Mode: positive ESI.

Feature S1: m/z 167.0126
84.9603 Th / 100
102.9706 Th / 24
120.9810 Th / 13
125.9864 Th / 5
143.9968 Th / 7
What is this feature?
Reads as inorganic or metal-containing ion. (p = 0.80). Elutes at 8.7 min.

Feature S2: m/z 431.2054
81.0705 Th / 5 [C6H9+]
93.0700 Th / 6 [C7H9+]
95.0863 Th / 5 [C7H11+]
105.0702 Th / 5 [C8H9+]
107.0858 Th / 6 [C8H11+]
119.0856 Th / 9 [C9H11+]
121.1012 Th / 6
123.0807 Th / 6 [C8H11O+]
123.1173 Th / 5 [C9H15+]
133.1011 Th / 5
135.0804 Th / 10
135.1175 Th / 5 [C10H15+]
143.0855 Th / 6 [C11H11+]
145.1013 Th / 7
147.0805 Th / 8 [C10H11O+]
149.0964 Th / 8 [C10H13O+]
159.1167 Th / 5
161.1322 Th / 5 [C12H17+]
163.0755 Th / 5 [C10H11O2+]
165.0915 Th / 6 [C10H13O2+]
173.0962 Th / 7 [C12H13O+]
175.1120 Th / 6 [C12H15O+]
177.0914 Th / 6 [C11H13O2+]
187.1117 Th / 7 [C13H15O+]
189.0908 Th / 8 [C12H13O2+]
201.0908 Th / 5 [C13H13O2+]
203.1065 Th / 6 [C13H15O2+]
205.1220 Th / 6 [C13H17O2+]
215.1066 Th / 5 [C14H15O2+]
217.1223 Th / 5 [C14H17O2+]
371.1856 Th / 6 [C22H27O5+ loss of C2H4O2]
385.1996 Th / 5
399.1797 Th / 6 [C23H27O6+ loss of CH4O]
413.1891 Th / 6
413.2369 Th / 6
431.2063 Th / 100 [C24H31O7+ precursor]
What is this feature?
Ion formula probably C24H31O7+. (p = 0.83). Elutes at 8.4 min.

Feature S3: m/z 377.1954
93.0702 Th / 11 [C7H9+]
95.0862 Th / 11 [C7H11+]
105.0705 Th / 12 [C8H9+]
107.0859 Th / 18 [C8H11+]
119.0860 Th / 17 [C9H11+]
123.0806 Th / 15 [C8H11O+]
131.0859 Th / 12 [C10H11+]
135.0807 Th / 14
145.1011 Th / 16
149.0968 Th / 12 [C10H13O+]
159.1169 Th / 14
161.0963 Th / 13 [C11H13O+]
173.1333 Th / 12 [C13H17+]
185.0971 Th / 11 [C13H13O+ loss of C8H16O5]
201.1276 Th / 12 [C14H17O+ loss of C7H12O5]
225.1277 Th / 15 [C16H17O+ loss of C5H12O5]
227.1435 Th / 11 [C16H19O+ loss of C5H10O5]
239.1432 Th / 11 [C17H19O+ loss of C4H10O5]
243.1385 Th / 12 [C16H19O2+ loss of C5H10O4]
253.1584 Th / 14 [C18H21O+ loss of C3H8O5]
257.1545 Th / 12 [C17H21O2+ loss of C4H8O4]
267.1381 Th / 13 [C18H19O2+ loss of C3H10O4]
271.1692 Th / 15 [C18H23O2+ loss of C3H6O4]
281.1538 Th / 12 [C19H21O2+ loss of C2H8O4]
285.1852 Th / 12 [C19H25O2+ loss of C2H4O4]
287.0170 Th / 33
299.1648 Th / 21 [C19H23O3+ loss of C2H6O3]
313.1804 Th / 21 [C20H25O3+ loss of CH2O2 + H2O]
317.1754 Th / 13 [C19H25O4+ loss of C2H4O2]
327.1598 Th / 13 [C20H23O4+ loss of CH6O2]
331.1904 Th / 16 [C20H27O4+ loss of CH2O2]
341.1738 Th / 12
345.1695 Th / 21 [C20H25O5+ loss of CH4O]
359.1476 Th / 11
359.1855 Th / 35 [C21H27O5+ loss of H2O]
377.1944 Th / 100 [C21H29O6+ precursor]
Identity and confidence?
C21H29O6+; most likely C21H28O6 as [M+H]+. No structure assigned. Likely class: Prenol lipids. A better scan would help confirm this. (p = 0.77). Elutes at 8.4 min.
Structure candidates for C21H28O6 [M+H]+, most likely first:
- picrasin B, COC1=C(C)C2CC(=O)OC3CC4C(C)CC(O)C(=O)C4(C)C(C1=O)C32C (19%)
- COC1=CC(C)C2CC3OC(=O)CC4C(C)C(=O)C(O)C(C2(C)C1=O)C34C (3%)
- something else (78%)

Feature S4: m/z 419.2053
95.0861 Th / 8 [C7H11+]
97.0651 Th / 9 [C6H9O+]
107.0857 Th / 12 [C8H11+]
109.0653 Th / 11 [C7H9O+]
109.1015 Th / 7 [C8H13+]
111.0806 Th / 8 [C7H11O+]
119.0859 Th / 14 [C9H11+]
121.1013 Th / 8
123.0807 Th / 11 [C8H11O+]
133.1010 Th / 12
135.0807 Th / 14
137.0961 Th / 11 [C9H13O+]
143.0853 Th / 10 [C11H11+]
149.0962 Th / 13 [C10H13O+]
169.1009 Th / 8 [C13H13+]
171.1168 Th / 11 [C13H15+]
173.0961 Th / 7 [C12H13O+]
187.1115 Th / 8 [C13H15O+]
191.1072 Th / 9 [C12H15O2+]
203.1068 Th / 7 [C13H15O2+]
225.1281 Th / 8 [C16H17O+ loss of C7H14O6]
231.1385 Th / 8 [C15H19O2+ loss of C8H12O5]
271.1695 Th / 7 [C18H23O2+ loss of C5H8O5]
281.1538 Th / 8 [C19H21O2+ loss of C4H10O5]
295.1341 Th / 8
341.1745 Th / 9 [C21H25O4+ loss of C2H6O3]
355.1901 Th / 9 [C22H27O4+ loss of CH2O2 + H2O]
355.2282 Th / 9
359.1865 Th / 7 [C21H27O5+ loss of C2H4O2]
373.2021 Th / 11 [C22H29O5+ loss of CH2O2]
383.2218 Th / 7
387.1373 Th / 8
387.1790 Th / 8
401.1937 Th / 13
401.2365 Th / 8
419.2061 Th / 100 [C23H31O7+ precursor]
What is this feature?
Ion formula probably C23H31O7+. (p = 0.89). Elutes at 8.8 min.

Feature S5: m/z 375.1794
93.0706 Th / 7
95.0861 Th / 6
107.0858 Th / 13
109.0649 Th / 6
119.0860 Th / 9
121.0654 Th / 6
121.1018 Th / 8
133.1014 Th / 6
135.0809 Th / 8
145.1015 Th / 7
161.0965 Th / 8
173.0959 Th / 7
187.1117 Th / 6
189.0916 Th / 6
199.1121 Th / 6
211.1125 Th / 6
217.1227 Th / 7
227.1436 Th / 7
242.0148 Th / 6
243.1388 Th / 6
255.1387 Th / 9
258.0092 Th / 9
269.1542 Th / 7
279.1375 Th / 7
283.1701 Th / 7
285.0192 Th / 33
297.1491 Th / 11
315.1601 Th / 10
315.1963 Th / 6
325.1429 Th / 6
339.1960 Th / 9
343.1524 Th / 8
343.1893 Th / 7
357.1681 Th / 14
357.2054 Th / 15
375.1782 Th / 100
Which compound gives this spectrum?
Precursor loses C2H4O2 to 315.1601, C5H8O4 to 243.1388. Fragments with one fitting formula: 121.0654 C8H9O+, 119.0860 C9H11+, 109.0649 C7H9O+, 107.0858 C8H11+, 95.0861 C7H11+, 93.0706 C7H9+. Formula: undetermined. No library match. Elutes at 8.5 min.

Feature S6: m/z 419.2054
81.0706 Th / 10 [C6H9+]
95.0861 Th / 10 [C7H11+]
105.0704 Th / 13 [C8H9+]
107.0860 Th / 16 [C8H11+]
109.0650 Th / 10 [C7H9O+]
109.1019 Th / 9 [C8H13+]
119.0860 Th / 12 [C9H11+]
121.0651 Th / 8 [C8H9O+]
121.1015 Th / 12
123.0806 Th / 9 [C8H11O+]
131.0859 Th / 9 [C10H11+]
133.1014 Th / 11
145.1014 Th / 9
147.1173 Th / 9 [C11H15+]
157.1013 Th / 8 [C12H13+]
161.0961 Th / 9 [C11H13O+]
163.1123 Th / 8 [C11H15O+]
165.0912 Th / 9 [C10H13O2+]
173.0967 Th / 8 [C12H13O+]
185.1325 Th / 8 [C14H17+]
189.1273 Th / 8 [C13H17O+]
215.1432 Th / 8 [C15H19O+]
217.1233 Th / 10 [C14H17O2+]
313.1440 Th / 9 [C19H21O4+ loss of C4H10O3]
327.1589 Th / 9 [C20H23O4+ loss of C3H8O3]
341.1768 Th / 11
355.2287 Th / 9
359.1871 Th / 10 [C21H27O5+ loss of C2H4O2]
369.1697 Th / 9 [C22H25O5+ loss of CH6O2]
373.2003 Th / 12 [C22H29O5+ loss of CH2O2]
383.1845 Th / 8 [C23H27O5+ loss of 2 H2O]
387.1377 Th / 8
387.1805 Th / 11 [C22H27O6+ loss of CH4O]
401.1924 Th / 14
401.2339 Th / 13
419.2082 Th / 100 [C23H31O7+ precursor]
What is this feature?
Ion formula probably C23H31O7+. (p = 0.87). Elutes at 8.3 min.

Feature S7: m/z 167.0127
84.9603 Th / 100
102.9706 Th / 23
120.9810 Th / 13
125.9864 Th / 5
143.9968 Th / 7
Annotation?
Reads as inorganic or metal-containing ion. (p = 0.80). Elutes at 8.5 min.

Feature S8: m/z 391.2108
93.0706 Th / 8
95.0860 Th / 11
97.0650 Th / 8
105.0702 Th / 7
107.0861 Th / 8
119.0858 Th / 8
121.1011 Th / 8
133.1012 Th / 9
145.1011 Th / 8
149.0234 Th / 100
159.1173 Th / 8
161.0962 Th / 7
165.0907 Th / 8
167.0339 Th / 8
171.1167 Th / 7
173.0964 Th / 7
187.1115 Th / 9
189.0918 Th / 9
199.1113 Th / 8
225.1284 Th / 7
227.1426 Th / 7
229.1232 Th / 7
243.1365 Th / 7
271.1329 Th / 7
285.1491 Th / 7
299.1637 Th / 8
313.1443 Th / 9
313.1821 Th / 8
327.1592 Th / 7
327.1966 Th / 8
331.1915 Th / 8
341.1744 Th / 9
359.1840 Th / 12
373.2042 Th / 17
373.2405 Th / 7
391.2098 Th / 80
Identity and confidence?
Tentative formulas, best first: C22H31O6+, score 0.78. Assuming C22H31O6+: main product ions: 341.1744 C21H25O4+, 331.1915 C20H27O4+, 327.1966 C21H27O3+, 327.1592 C20H23O4+, 313.1443 C19H21O4+, 299.1637 C19H23O3+, 285.1491 C18H21O3+, 271.1329 C17H19O3+, 229.1232 C15H17O2+, 227.1426 C16H19O+, 225.1284 C16H17O+, 199.1113 C14H15O+, 189.0918 C12H13O2+, 187.1115 C13H15O+, 173.0964 C12H13O+, 171.1167 C13H15+, 167.0339 C8H7O4+, 165.0907 C10H13O2+, 161.0962 C11H13O+, 149.0234 C8H5O3+, 119.0858 C9H11+, 107.0861 C8H11+, 105.0702 C8H9+, 97.0650 C6H9O+, 95.0860 C7H11+, 93.0706 C7H9+. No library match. Elutes at 8.7 min.

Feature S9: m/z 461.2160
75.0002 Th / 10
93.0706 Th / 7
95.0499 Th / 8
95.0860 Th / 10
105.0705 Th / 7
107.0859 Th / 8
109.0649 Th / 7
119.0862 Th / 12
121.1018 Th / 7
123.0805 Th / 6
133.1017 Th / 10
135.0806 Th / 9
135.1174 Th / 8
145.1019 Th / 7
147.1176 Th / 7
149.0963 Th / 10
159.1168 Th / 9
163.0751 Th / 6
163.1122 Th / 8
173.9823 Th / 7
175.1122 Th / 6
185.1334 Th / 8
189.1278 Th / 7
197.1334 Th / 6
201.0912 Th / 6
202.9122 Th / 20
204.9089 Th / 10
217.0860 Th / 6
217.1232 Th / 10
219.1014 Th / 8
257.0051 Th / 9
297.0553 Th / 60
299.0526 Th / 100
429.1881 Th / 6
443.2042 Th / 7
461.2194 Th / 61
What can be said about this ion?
Ion formula probably C25H33O8+. Elutes at 8.4 min.

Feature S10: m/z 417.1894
81.0705 Th / 6 [C6H9+]
93.0702 Th / 6 [C7H9+]
95.0496 Th / 7 [C6H7O+]
95.0859 Th / 10 [C7H11+]
107.0857 Th / 8 [C8H11+]
109.0651 Th / 7 [C7H9O+]
109.1016 Th / 6 [C8H13+]
119.0859 Th / 9 [C9H11+]
121.0651 Th / 8 [C8H9O+]
121.1015 Th / 8
123.0807 Th / 6 [C8H11O+]
131.0853 Th / 7 [C10H11+]
133.1016 Th / 10
135.0804 Th / 5
137.0596 Th / 5 [C8H9O2+]
137.0964 Th / 7 [C9H13O+]
147.1169 Th / 7 [C11H15+]
149.0961 Th / 9 [C10H13O+]
151.0753 Th / 7 [C9H11O2+]
159.1166 Th / 8
161.0964 Th / 8 [C11H13O+]
171.1170 Th / 8 [C13H15+]
173.1331 Th / 6 [C13H17+]
187.1117 Th / 7 [C13H15O+]
213.1273 Th / 7 [C15H17O+]
311.1650 Th / 7 [C20H23O3+ loss of CH7NaO4]
325.1803 Th / 7 [C21H25O3+ loss of H5NaO4]
339.1611 Th / 6
339.1951 Th / 6
357.1676 Th / 7 [C19H26NaO5+ loss of C2H4O2]
357.2079 Th / 8
367.1921 Th / 6
385.1644 Th / 8
399.1750 Th / 7
399.2171 Th / 12
417.1875 Th / 100 [C21H30NaO7+ precursor]
What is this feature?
Ion formula probably C21H30NaO7+. This ion alone may not settle the call. (p = 0.53). Elutes at 8.6 min.

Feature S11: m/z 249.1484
84.9603 Th / 18
95.0858 Th / 11 [C7H11+ loss of C8H10O3]
105.0703 Th / 20 [C8H9+ loss of C7H12O3]
107.0859 Th / 16 [C8H11+ loss of C7H10O3]
119.0857 Th / 26 [C9H11+ loss of C6H10O3]
121.0288 Th / 13 [C7H5O2+ loss of C8H16O]
121.1008 Th / 11
131.0858 Th / 13 [C10H11+ loss of C5H10O3]
133.1013 Th / 24
143.0857 Th / 15 [C11H11+ loss of C4H10O3]
143.9963 Th / 11
145.1013 Th / 14
147.0807 Th / 19 [C10H11O+ loss of C5H10O2]
147.1166 Th / 17 [C11H15+ loss of C4H6O3]
157.1014 Th / 16 [C12H13+ loss of C3H8O3]
159.1165 Th / 11
161.0962 Th / 31 [C11H13O+ loss of C4H8O2]
161.1323 Th / 24 [C12H17+ loss of C3H4O3]
171.0799 Th / 11 [C12H11O+ loss of C3H10O2]
171.1171 Th / 20 [C13H15+ loss of C2H6O3]
173.0968 Th / 13 [C12H13O+ loss of C3H8O2]
175.0753 Th / 18 [C11H11O2+ loss of C4H10O]
175.1116 Th / 28 [C12H15O+ loss of C3H6O2]
175.1482 Th / 18 [C13H19+ loss of C2H2O3]
185.1327 Th / 18 [C14H17+ loss of CH2O2 + H2O]
189.0909 Th / 32 [C12H13O2+ loss of C3H8O]
189.1274 Th / 44 [C13H17O+ loss of C2H4O2]
203.1058 Th / 12
203.1429 Th / 39 [C14H19O+ loss of CH2O2]
213.1259 Th / 10
217.0860 Th / 42
217.1206 Th / 18
221.1527 Th / 11
231.1006 Th / 11
231.1376 Th / 72 [C15H19O2+ loss of H2O]
249.1479 Th / 100 [C15H21O3+ precursor]
Which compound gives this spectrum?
C15H21O3+; most likely C15H20O3 as [M+H]+. No structure assigned. (p = 0.83). Elutes at 8.5 min.

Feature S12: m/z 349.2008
81.0704 Th / 25 [C6H9+]
95.0860 Th / 22 [C7H11+]
105.0701 Th / 21 [C8H9+]
107.0859 Th / 27 [C8H11+]
113.0600 Th / 22 [C6H9O2+]
119.0856 Th / 25 [C9H11+]
121.1014 Th / 24
123.0806 Th / 20 [C8H11O+]
133.1013 Th / 27
135.0804 Th / 26
145.1014 Th / 24
149.0964 Th / 24 [C10H13O+]
159.1174 Th / 26
163.0754 Th / 24 [C10H11O2+ loss of C10H18O3]
173.0966 Th / 21 [C12H13O+ loss of C8H16O4]
187.1120 Th / 24 [C13H15O+ loss of C7H14O4]
201.1277 Th / 19 [C14H17O+ loss of C6H12O4]
215.1073 Th / 22 [C14H15O2+ loss of C6H14O3]
229.1229 Th / 30 [C15H17O2+ loss of C5H12O3]
243.1381 Th / 22 [C16H19O2+ loss of C4H10O3]
243.1743 Th / 19 [C17H23O+ loss of C3H6O4]
257.1184 Th / 19
257.1534 Th / 24 [C17H21O2+ loss of C3H8O3]
271.1348 Th / 31
271.1668 Th / 37
285.1842 Th / 28
289.1438 Th / 28 [C17H21O4+ loss of C3H8O]
289.1795 Th / 23 [C18H25O3+ loss of C2H4O2]
299.1641 Th / 21 [C19H23O3+ loss of CH6O2]
303.1951 Th / 24 [C19H27O3+ loss of CH2O2]
313.1792 Th / 25 [C20H25O3+ loss of 2 H2O]
317.1376 Th / 19
317.1738 Th / 20
331.1542 Th / 31
331.1908 Th / 53 [C20H27O4+ loss of H2O]
349.2000 Th / 100 [C20H29O5+ precursor]
Identity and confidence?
C20H29O5+; most likely C20H28O5 as [M+H]+. No structure assigned. (p = 0.83). Elutes at 8.5 min.

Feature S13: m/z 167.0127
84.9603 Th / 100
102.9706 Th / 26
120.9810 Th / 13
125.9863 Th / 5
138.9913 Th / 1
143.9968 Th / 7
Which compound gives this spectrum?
Reads as inorganic or metal-containing ion. (p = 0.80). Elutes at 8.6 min.

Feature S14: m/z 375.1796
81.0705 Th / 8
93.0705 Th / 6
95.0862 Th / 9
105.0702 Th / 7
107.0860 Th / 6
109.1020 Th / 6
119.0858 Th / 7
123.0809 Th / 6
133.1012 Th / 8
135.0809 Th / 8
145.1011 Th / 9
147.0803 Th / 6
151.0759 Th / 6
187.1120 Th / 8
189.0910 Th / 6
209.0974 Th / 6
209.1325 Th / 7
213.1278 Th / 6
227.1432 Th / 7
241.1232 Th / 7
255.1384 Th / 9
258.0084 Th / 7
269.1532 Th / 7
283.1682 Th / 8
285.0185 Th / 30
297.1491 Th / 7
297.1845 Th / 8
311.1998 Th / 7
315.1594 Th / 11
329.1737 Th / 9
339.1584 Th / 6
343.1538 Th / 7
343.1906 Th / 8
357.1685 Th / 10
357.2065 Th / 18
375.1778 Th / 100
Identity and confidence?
Precursor loses CH4O to 343.1538, 2 H2O to 339.1584, C2H4O2 to 315.1594, C6H10O5 to 213.1278. Fragments with one fitting formula: 151.0759 C9H11O2+, 123.0809 C8H11O+, 119.0858 C9H11+, 109.1020 C8H13+, 107.0860 C8H11+, 105.0702 C8H9+, 95.0862 C7H11+, 93.0705 C7H9+, 81.0705 C6H9+. Formula: undetermined. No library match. Elutes at 8.4 min.

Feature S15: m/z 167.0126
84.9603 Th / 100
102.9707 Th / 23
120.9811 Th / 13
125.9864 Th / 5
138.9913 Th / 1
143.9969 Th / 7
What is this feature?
Reads as inorganic or metal-containing ion. (p = 0.80). Elutes at 8.4 min.

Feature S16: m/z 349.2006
95.0860 Th / 20 [C7H11+]
107.0860 Th / 30 [C8H11+]
119.0859 Th / 24 [C9H11+]
121.1012 Th / 23
123.0806 Th / 22 [C8H11O+]
133.1014 Th / 26
135.0805 Th / 29
145.1011 Th / 26
149.0957 Th / 28 [C10H13O+]
157.1012 Th / 23 [C12H13+ loss of C8H16O5]
159.1171 Th / 23
161.0958 Th / 21 [C11H13O+ loss of C9H16O4]
163.0754 Th / 24 [C10H11O2+ loss of C10H18O3]
171.1169 Th / 25 [C13H15+ loss of C7H14O5]
173.0964 Th / 23 [C12H13O+ loss of C8H16O4]
175.1118 Th / 20 [C12H15O+ loss of C8H14O4]
183.1166 Th / 23 [C14H15+ loss of C6H14O5]
187.1118 Th / 24 [C13H15O+ loss of C7H14O4]
201.1281 Th / 25 [C14H17O+ loss of C6H12O4]
211.1116 Th / 21
215.1428 Th / 23 [C15H19O+ loss of C5H10O4]
225.1276 Th / 20
229.1224 Th / 25 [C15H17O2+ loss of C5H12O3]
243.1382 Th / 25 [C16H19O2+ loss of C4H10O3]
257.1537 Th / 20 [C17H21O2+ loss of C3H8O3]
271.1353 Th / 27
271.1686 Th / 30
285.1852 Th / 35 [C19H25O2+ loss of CH2O2 + H2O]
289.1435 Th / 22 [C17H21O4+ loss of C3H8O]
299.1646 Th / 22 [C19H23O3+ loss of CH6O2]
303.1953 Th / 22 [C19H27O3+ loss of CH2O2]
313.1797 Th / 26 [C20H25O3+ loss of 2 H2O]
317.1377 Th / 24
317.1745 Th / 25 [C19H25O4+ loss of CH4O]
331.1900 Th / 66 [C20H27O4+ loss of H2O]
349.2003 Th / 100 [C20H29O5+ precursor]
What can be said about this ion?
C20H29O5+; most likely C20H28O5 as [M+H]+. No structure assigned. (p = 0.76). Elutes at 8.6 min.

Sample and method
Source given for the study: environmental samples
MS platform: Q Exactive
Preparation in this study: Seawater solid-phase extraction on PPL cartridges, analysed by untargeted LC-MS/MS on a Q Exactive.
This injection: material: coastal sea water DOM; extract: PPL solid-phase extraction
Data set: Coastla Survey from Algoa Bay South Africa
